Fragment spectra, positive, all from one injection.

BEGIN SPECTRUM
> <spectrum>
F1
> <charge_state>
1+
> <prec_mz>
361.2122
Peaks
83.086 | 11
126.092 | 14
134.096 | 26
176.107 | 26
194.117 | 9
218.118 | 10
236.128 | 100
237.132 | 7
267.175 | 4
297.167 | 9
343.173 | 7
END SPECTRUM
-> Ranked ion formulas (unconfirmed): C20H29N2O4+ (81% of fragment height). If right, neutral C20H28N2O4, [M+H]+. Assuming C20H29N2O4+: fragments: 267.175 C19H23O+, 236.128 C13H18NO3+, 218.118 C13H16NO2+, 194.117 C11H16NO2+, 176.107 C11H14NO+, 134.096 C9H12N+, 126.092 C7H12NO+, 83.086 C6H11+. Observed at 4.9 min.

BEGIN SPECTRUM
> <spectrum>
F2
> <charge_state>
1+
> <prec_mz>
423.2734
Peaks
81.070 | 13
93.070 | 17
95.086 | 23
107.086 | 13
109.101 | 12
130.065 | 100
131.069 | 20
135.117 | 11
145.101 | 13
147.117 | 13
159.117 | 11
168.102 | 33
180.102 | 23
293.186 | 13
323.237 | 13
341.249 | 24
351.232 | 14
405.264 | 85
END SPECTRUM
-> Likely formula C24H38O6 ([M+H]+, ion C24H39O6+). This scan alone may not settle the call. (p = 0.86). Observed at 4.9 min.
Peak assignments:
- m/z 81.070 C6H9+
- m/z 93.070 C7H9+
- m/z 95.086 C7H11+
- m/z 107.086 C8H11+
- m/z 109.101 C8H13+
- m/z 135.117 C10H15+
- m/z 145.101 C11H13+
- m/z 147.117 C11H15+
- m/z 159.117 C12H15+
- m/z 323.237 C23H31O+
- m/z 341.249 C23H33O2+ loss of CH6O4
- m/z 351.232 C24H31O2+ loss of H8O4
- m/z 405.264 C24H37O5+ loss of H2O

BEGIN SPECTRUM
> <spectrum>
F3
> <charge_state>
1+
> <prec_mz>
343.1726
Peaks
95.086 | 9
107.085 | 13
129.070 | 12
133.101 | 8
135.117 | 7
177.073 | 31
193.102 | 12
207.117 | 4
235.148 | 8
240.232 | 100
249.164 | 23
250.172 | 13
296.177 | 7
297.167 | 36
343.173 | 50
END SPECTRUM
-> Ion formula probably C21H27O2S+. (p = 0.58). Observed at 4.9 min.
Peak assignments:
- m/z 95.086 C7H11+
- m/z 107.085 C8H11+
- m/z 129.070 C10H9+
- m/z 133.101 C10H13+
- m/z 135.117 C10H15+
- m/z 177.073 C11H13S+
- m/z 193.102 C15H13+
- m/z 207.117 C16H15+
- m/z 235.148 C18H19+
- m/z 249.164 C19H21+ loss of C2H6O2S
- m/z 250.172 C19H22+•
- m/z 297.167 C20H25S+ loss of CH2O2
- m/z 343.173 precursor

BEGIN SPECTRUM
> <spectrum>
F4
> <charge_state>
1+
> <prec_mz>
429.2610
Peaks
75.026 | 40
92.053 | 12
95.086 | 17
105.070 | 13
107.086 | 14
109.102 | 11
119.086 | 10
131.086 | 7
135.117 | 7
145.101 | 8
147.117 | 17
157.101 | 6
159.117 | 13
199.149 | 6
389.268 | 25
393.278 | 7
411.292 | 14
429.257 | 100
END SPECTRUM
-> By mass alone: 159.117 C12H15+, 157.101 C12H13+, 147.117 C11H15+, 145.101 C11H13+, 135.117 C10H15+, 131.086 C10H11+, 119.086 C9H11+, 109.102 C8H13+, 107.086 C8H11+, 105.070 C8H9+, 95.086 C7H11+. Observed at 4.9 min.

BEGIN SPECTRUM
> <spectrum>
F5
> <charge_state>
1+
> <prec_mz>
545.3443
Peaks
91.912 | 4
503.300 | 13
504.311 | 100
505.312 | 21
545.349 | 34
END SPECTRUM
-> Ion formula probably C30H50NaO7+. This scan alone may not settle the call. Some main peaks are unassigned, so the spectrum may be mixed. Observed at 4.9 min.

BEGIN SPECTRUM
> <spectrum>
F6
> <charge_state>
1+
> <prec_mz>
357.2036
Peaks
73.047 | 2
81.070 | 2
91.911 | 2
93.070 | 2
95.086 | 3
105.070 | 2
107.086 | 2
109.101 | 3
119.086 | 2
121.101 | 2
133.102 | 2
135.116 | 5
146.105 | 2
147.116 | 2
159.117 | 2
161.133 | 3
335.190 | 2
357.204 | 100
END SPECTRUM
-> Likely formula C20H30O4 ([M+Na]+, ion C20H30NaO4+). (p = 0.79). Observed at 4.9 min.
Peak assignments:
- m/z 81.070 C6H9+
- m/z 93.070 C7H9+
- m/z 95.086 C7H11+
- m/z 105.070 C8H9+
- m/z 107.086 C8H11+
- m/z 109.101 C8H13+
- m/z 119.086 C9H11+
- m/z 121.101 C9H13+
- m/z 133.102 C10H13+
- m/z 135.116 C10H15+
- m/z 147.116 C11H15+
- m/z 159.117 C12H15+
- m/z 161.133 C12H17+
- m/z 357.204 precursor

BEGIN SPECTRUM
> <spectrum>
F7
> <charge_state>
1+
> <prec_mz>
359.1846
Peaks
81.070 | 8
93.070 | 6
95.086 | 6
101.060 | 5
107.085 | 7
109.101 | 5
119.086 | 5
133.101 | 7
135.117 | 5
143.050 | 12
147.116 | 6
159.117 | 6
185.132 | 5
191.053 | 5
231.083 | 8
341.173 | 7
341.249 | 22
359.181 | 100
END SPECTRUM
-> Mass differences fit H2O to 341.173. By mass alone: 159.117 C12H15+, 147.116 C11H15+, 135.117 C10H15+, 133.101 C10H13+, 119.086 C9H11+, 109.101 C8H13+, 107.085 C8H11+, 101.060 C5H9O2+, 95.086 C7H11+, 93.070 C7H9+, 81.070 C6H9+. Observed at 4.9 min.

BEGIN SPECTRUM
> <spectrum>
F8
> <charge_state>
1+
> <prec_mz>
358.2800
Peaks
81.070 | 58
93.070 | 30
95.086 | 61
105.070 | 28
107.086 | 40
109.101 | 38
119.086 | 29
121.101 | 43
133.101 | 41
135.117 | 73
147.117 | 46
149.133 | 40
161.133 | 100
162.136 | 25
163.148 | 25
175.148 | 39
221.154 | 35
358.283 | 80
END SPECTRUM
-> By mass alone: 149.133 C11H17+, 147.117 C11H15+, 135.117 C10H15+, 133.101 C10H13+, 121.101 C9H13+, 119.086 C9H11+, 109.101 C8H13+, 107.086 C8H11+, 105.070 C8H9+, 95.086 C7H11+, 93.070 C7H9+, 81.070 C6H9+. Observed at 5.0 min.

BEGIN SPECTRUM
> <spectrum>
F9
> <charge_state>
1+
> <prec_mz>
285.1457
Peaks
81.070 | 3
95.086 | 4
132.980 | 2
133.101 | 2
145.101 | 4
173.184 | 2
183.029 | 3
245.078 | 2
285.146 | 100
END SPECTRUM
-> Likely formula C16H22O3 ([M+Na]+, ion C16H22NaO3+). Another ion of the same compound would help confirm this. (p = 0.75). Observed at 5.0 min.
Peak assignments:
- m/z 81.070 C6H9+
- m/z 95.086 C7H11+
- m/z 133.101 C10H13+
- m/z 145.101 C11H13+
- m/z 285.146 precursor

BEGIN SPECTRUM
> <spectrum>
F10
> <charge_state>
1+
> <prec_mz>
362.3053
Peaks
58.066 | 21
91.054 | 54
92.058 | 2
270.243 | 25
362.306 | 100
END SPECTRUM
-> Likely C[N+](C)(CCCCCCCCCCCCCC(=O)O)Cc1ccccc1 or a close isomer (C23H40NO2, [M]+). (p = 0.77). Observed at 5.0 min.
Possible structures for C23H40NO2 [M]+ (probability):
- C[N+](C)(CCCCCCCCCCCCCC(=O)O)Cc1ccccc1 77%
- none of these 23%
Peak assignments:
- m/z 58.066 C3H8N+
- m/z 91.054 C7H7+
- m/z 270.243 C16H32NO2+ loss of C7H8
- m/z 362.306 precursor

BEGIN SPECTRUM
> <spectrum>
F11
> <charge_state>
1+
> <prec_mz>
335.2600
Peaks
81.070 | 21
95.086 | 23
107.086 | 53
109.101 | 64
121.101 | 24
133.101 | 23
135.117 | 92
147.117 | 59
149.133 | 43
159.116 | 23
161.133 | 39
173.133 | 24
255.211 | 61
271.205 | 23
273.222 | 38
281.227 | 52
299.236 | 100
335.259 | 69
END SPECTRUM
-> [M+H]+ of C21H34O3; a weak lead is 11-Keto-pregnanediol, CC(O)C1CCC2C3CCC4CC(O)CCC4(C)C3C(=O)CC12C or something close to it. (p = 0.63). Observed at 5.0 min.
Possible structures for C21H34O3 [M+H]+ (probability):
- 11-Keto-pregnanediol, CC(O)C1CCC2C3CCC4CC(O)CCC4(C)C3C(=O)CC12C 11%
- none of these 89%
Peak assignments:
- m/z 81.070 C6H9+
- m/z 95.086 C7H11+
- m/z 107.086 C8H11+
- m/z 109.101 C8H13+
- m/z 121.101 C9H13+
- m/z 133.101 C10H13+
- m/z 135.117 C10H15+
- m/z 147.117 C11H15+
- m/z 149.133 C11H17+
- m/z 159.116 C12H15+
- m/z 161.133 C12H17+
- m/z 173.133 C13H17+
- m/z 255.211 C19H27+ loss of C2H8O3
- m/z 271.205 C19H27O+ loss of C2H8O2
- m/z 273.222 C19H29O+ loss of C2H6O2
- m/z 281.227 C21H29+ loss of 3 H2O
- m/z 299.236 C21H31O+ loss of 2 H2O
- m/z 335.259 precursor

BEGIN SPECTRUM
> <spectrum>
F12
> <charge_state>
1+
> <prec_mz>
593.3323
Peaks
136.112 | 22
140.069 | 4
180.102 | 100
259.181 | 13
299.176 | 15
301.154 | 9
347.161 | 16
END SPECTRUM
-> [M+H]+ of C33H44N4O6; best candidate, uncertain: Urobilinogen, CCC1=C(C)C(Cc2[nH]c(Cc3[nH]c(CC4NC(=O)C(C)=C4CC)c(C)c3CCC(=O)O)c(CCC(=O)O)c2C)NC1=O. Class: Tetrapyrroles and derivatives. (p = 0.61). Observed at 5.0 min.
Possible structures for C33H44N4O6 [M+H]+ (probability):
- Urobilinogen, CCC1=C(C)C(Cc2[nH]c(Cc3[nH]c(CC4NC(=O)C(C)=C4CC)c(C)c3CCC(=O)O)c(CCC(=O)O)c2C)NC1=O 61%
- CCC1=C(C)C(Cc2[nH]c(Cc3[nH]c(CC4NC(=O)C(CC)=C4C)c(C)c3CCC(=O)O)c(CCC(=O)O)c2C)NC1=O 8%
- none of these 31%
Peak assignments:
- m/z 136.112 C9H14N+
- m/z 180.102 C10H14NO2+
- m/z 259.181 C16H23N2O+
- m/z 299.176 C18H23N2O2+
- m/z 301.154 C17H21N2O3+
- m/z 347.161 C18H23N2O5+

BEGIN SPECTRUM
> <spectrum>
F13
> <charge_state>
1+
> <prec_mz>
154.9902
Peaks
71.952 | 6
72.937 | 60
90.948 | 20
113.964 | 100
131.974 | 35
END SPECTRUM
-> Likely inorganic or metal-containing ion. (p = 0.80). Observed at 5.0 min.

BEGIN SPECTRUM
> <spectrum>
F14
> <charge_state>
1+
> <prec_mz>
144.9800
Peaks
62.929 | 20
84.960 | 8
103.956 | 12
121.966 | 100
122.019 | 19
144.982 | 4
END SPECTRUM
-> Likely inorganic or metal-containing ion. (p = 0.80). Observed at 5.1 min.

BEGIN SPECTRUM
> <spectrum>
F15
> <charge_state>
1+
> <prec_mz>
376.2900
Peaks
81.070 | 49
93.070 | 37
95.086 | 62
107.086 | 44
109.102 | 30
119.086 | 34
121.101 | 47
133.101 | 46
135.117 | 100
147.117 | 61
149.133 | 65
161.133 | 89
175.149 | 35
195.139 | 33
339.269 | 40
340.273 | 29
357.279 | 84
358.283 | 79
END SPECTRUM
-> By mass alone: 161.133 C12H17+, 149.133 C11H17+, 147.117 C11H15+, 135.117 C10H15+, 133.101 C10H13+, 121.101 C9H13+, 119.086 C9H11+, 109.102 C8H13+, 107.086 C8H11+, 95.086 C7H11+, 93.070 C7H9+, 81.070 C6H9+. Observed at 5.1 min.

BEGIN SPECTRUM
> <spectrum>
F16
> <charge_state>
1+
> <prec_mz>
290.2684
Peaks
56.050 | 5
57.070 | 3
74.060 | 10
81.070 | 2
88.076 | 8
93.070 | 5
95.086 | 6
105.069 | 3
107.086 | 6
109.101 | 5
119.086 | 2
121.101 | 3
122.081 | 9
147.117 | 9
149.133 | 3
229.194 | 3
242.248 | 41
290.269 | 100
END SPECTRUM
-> Ion formula probably C16H36NO3+. (p = 0.66). Observed at 5.1 min.
Possible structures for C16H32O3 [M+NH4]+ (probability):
- 16-hydroxypalmitic acid, O=C(O)CCCCCCCCCCCCCCCO 10%
- none of these 90%
Peak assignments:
- m/z 56.050 C3H6N+
- m/z 57.070 C4H9+
- m/z 74.060 C3H8NO+
- m/z 81.070 C6H9+
- m/z 88.076 C4H10NO+
- m/z 93.070 C7H9+
- m/z 95.086 C7H11+
- m/z 105.069 C8H9+
- m/z 107.086 C8H11+
- m/z 109.101 C8H13+
- m/z 119.086 C9H11+
- m/z 121.101 C9H13+
- m/z 122.081 C4H12NO3+
- m/z 147.117 C11H15+
- m/z 149.133 C11H17+
- m/z 242.248 C15H32NO+ loss of CH4O2
- m/z 290.269 precursor

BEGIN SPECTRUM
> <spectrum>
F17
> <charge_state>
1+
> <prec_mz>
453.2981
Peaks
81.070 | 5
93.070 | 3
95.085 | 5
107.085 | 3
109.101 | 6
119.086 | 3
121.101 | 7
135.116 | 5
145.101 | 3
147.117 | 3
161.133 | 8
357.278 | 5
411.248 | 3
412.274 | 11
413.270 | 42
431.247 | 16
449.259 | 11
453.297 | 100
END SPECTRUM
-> Ion formula probably C27H42NaO4+. Another ion of the same compound would help confirm this. Observed at 5.1 min.

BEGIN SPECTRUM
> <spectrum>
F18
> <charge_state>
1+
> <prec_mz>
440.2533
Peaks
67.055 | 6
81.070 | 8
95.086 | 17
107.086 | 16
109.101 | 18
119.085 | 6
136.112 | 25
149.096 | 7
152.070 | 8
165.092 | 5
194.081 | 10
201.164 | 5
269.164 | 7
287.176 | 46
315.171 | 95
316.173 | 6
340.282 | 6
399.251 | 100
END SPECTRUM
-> Ion formula probably C25H34N3O4+. The call may need more than this one scan. (p = 0.54). Observed at 5.1 min.
Peak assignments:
- m/z 67.055 C5H7+
- m/z 81.070 C6H9+
- m/z 95.086 C7H11+
- m/z 107.086 C8H11+
- m/z 109.101 C8H13+
- m/z 119.085 C9H11+
- m/z 136.112 C9H14N+
- m/z 149.096 C10H13O+
- m/z 152.070 C8H10NO2+
- m/z 165.092 C10H13O2+
- m/z 194.081 C10H12NO3+
- m/z 201.164 C15H21+
- m/z 269.164 C17H21N2O+
- m/z 287.176 C17H23N2O2+
- m/z 315.171 C18H23N2O3+
- m/z 399.251 C23H33N3O3+•

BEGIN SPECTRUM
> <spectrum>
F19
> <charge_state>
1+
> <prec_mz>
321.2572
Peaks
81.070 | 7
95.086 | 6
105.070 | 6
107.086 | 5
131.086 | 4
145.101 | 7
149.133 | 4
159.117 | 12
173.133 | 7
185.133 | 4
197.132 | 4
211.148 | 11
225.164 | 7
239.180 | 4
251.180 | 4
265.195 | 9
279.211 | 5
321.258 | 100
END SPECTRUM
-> Ion formula probably C24H33+. This scan alone may not settle the call. (p = 0.85). Observed at 5.1 min.
Possible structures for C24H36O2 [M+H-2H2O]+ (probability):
- CC12CCC(O)CC1=CC(O)C1C2CCC2(C)C(C3=CCCC3)CCC12 26%
- CC#CC(C)(O)C1CCC2C3CC=C4CC(O)CCC4(C)C3CCC21C 5%
- CC12CCC(C3=CCCC3)CC1=CC(O)C1C2CCC2(C)C(O)CCC12 5%
- C=CCC1(O)CC2C3CC=C4CC(O)CCC4(C)C3CCC2(C)C1=CC 3%
- none of these 61%
Peak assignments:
- m/z 81.070 C6H9+
- m/z 95.086 C7H11+
- m/z 105.070 C8H9+
- m/z 107.086 C8H11+
- m/z 131.086 C10H11+
- m/z 145.101 C11H13+
- m/z 149.133 C11H17+
- m/z 159.117 C12H15+
- m/z 173.133 C13H17+
- m/z 185.133 C14H17+
- m/z 197.132 C15H17+
- m/z 211.148 C16H19+
- m/z 225.164 C17H21+ loss of C7H12
- m/z 239.180 C18H23+ loss of C6H10
- m/z 251.180 C19H23+ loss of C5H10
- m/z 265.195 C20H25+ loss of C4H8
- m/z 279.211 C21H27+ loss of C3H6
- m/z 321.258 precursor

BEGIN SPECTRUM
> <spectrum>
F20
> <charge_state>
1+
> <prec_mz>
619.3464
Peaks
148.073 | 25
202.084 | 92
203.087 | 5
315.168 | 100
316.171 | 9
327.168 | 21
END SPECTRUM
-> Likely Stercobilinogen, CCC1C(=O)NC(Cc2[nH]c(Cc3[nH]c(CC4NC(=O)C(C)C4CC)c(C)c3CCC(=O)O)c(CCC(=O)O)c2C)C1C (C33H48N4O6, [M+Na]+). (p = 0.77). Observed at 5.1 min.
Possible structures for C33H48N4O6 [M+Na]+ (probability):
- Stercobilinogen, CCC1C(=O)NC(Cc2[nH]c(Cc3[nH]c(CC4NC(=O)C(C)C4CC)c(C)c3CCC(=O)O)c(CCC(=O)O)c2C)C1C 77%
- none of these 23%
Peak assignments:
- m/z 148.073 C7H11NNaO+
- m/z 202.084 C10H13NNaO2+

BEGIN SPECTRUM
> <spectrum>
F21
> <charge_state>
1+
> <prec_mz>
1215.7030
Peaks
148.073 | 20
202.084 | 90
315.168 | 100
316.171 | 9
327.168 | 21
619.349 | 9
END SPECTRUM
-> Ion formula probably C66H96N8NaO12+. (p = 0.88). Observed at 5.2 min.
Possible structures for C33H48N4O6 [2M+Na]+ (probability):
- Stercobilinogen, CCC1C(=O)NC(Cc2[nH]c(Cc3[nH]c(CC4NC(=O)C(C)C4CC)c(C)c3CCC(=O)O)c(CCC(=O)O)c2C)C1C 30%
- none of these 70%
Peak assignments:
- m/z 148.073 C7H11NNaO+

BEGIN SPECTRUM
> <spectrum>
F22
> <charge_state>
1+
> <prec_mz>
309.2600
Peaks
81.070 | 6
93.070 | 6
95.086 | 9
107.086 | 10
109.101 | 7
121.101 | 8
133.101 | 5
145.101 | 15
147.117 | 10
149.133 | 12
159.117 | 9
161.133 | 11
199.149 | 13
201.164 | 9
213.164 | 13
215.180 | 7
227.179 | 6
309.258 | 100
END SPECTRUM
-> Ion formula probably C23H33+. (p = 0.71). Observed at 5.2 min.
Peak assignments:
- m/z 81.070 C6H9+
- m/z 93.070 C7H9+
- m/z 95.086 C7H11+
- m/z 107.086 C8H11+
- m/z 109.101 C8H13+
- m/z 121.101 C9H13+
- m/z 133.101 C10H13+
- m/z 145.101 C11H13+
- m/z 147.117 C11H15+
- m/z 149.133 C11H17+
- m/z 159.117 C12H15+
- m/z 161.133 C12H17+
- m/z 199.149 C15H19+
- m/z 201.164 C15H21+
- m/z 213.164 C16H21+ loss of C7H12
- m/z 215.180 C16H23+ loss of C7H10
- m/z 227.179 C17H23+ loss of C6H10
- m/z 309.258 precursor

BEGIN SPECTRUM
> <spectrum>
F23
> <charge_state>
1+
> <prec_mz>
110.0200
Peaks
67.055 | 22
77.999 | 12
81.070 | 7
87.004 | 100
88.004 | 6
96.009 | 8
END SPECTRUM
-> Not annotated. Observed at 5.2 min.

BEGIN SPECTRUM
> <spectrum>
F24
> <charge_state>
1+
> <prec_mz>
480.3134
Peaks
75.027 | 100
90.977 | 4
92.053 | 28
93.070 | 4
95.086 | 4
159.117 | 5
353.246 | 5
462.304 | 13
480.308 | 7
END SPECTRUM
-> Likely formula C27H45NO4S ([M+H]+, ion C27H46NO4S+). (p = 0.89). Observed at 5.2 min.
Possible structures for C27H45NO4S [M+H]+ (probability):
- CSCCNC(=O)CCC(C)C1CCC2C3C(=O)C(O)C4CC(O)CCC4(C)C3CCC12C (in silico) 17%
- CSCCNC(=O)CCC(C)C1CCC2C3C(O)CC4CC(O)CCC4(C)C3CC(=O)C12C (in silico) 7%
- none of these 76%
Peak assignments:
- m/z 75.027 C3H7S+
- m/z 92.053 C3H10NS+
- m/z 93.070 C7H9+
- m/z 95.086 C7H11+
- m/z 159.117 C12H15+
- m/z 462.304 C27H44NO3S+ loss of H2O

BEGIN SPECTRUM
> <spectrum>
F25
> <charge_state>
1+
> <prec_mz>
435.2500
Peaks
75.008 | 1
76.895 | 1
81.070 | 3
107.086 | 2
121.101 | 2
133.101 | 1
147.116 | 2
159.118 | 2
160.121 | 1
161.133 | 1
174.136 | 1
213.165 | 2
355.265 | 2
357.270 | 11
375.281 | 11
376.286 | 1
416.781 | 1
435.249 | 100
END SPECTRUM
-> Ion formula probably C21H40O7P+. Observed at 5.2 min.

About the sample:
Source: Rattus norvegicus
Mass spectrometer: Q Exactive
Preparation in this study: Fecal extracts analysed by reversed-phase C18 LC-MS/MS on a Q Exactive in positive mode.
Material: feces
Treatment: prebiotic diet
Setting: normal light-dark cycle
Dataset: ONR Primary - Rat - fecal
